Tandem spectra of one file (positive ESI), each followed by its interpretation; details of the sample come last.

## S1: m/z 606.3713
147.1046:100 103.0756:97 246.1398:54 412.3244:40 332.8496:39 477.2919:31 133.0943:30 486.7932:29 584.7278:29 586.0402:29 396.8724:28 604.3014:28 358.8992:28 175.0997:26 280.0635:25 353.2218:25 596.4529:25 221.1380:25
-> Tentative composition C26H56NO14+. It comes off at 4.4 min.

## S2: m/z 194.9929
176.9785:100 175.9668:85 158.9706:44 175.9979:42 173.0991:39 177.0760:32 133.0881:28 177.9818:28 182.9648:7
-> Likely inorganic or metal-containing ion. This scan alone may not settle the call. It comes off at 4.4 min.

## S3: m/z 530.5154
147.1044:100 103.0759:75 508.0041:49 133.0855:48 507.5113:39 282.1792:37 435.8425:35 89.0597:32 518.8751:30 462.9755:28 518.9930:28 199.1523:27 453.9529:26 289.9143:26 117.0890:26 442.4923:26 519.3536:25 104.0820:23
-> Tentative composition C32H68NO4+. Some main peaks are unassigned, so the spectrum may be mixed. It comes off at 4.5 min.

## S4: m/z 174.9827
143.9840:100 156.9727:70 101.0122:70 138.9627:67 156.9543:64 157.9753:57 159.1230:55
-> Likely inorganic or metal-containing ion. This scan alone may not settle the call. It comes off at 4.2 min.

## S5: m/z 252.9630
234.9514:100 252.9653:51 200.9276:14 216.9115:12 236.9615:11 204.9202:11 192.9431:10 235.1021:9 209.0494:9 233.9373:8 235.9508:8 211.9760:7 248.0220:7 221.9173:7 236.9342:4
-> Likely inorganic or metal-containing ion. This scan alone may not settle the call. It comes off at 4.3 min.

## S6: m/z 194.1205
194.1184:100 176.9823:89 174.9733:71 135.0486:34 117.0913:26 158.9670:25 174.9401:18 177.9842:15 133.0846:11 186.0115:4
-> Likely inorganic or metal-containing ion. It comes off at 4.2 min.

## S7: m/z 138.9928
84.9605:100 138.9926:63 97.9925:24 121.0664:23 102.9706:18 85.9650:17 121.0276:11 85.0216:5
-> Likely inorganic or metal-containing ion. It comes off at 4.3 min.

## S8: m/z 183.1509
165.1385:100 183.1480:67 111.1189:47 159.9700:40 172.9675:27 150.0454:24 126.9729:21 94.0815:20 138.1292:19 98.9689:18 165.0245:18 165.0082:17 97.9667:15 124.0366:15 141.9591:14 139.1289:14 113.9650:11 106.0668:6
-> Tentative composition C10H19N2O+. This scan alone may not settle the call. It comes off at 4.3 min.

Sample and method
Sample origin: Homo sapiens
Mass spectrometer: maXis
This injection: extract: ethanol-water 1:1; clinical group: healthy; method: C18 reverse phase, ESI positive, maXis; material: facial skin swab
Project: Shiseido skin samples
Keywords: skin, beauty products
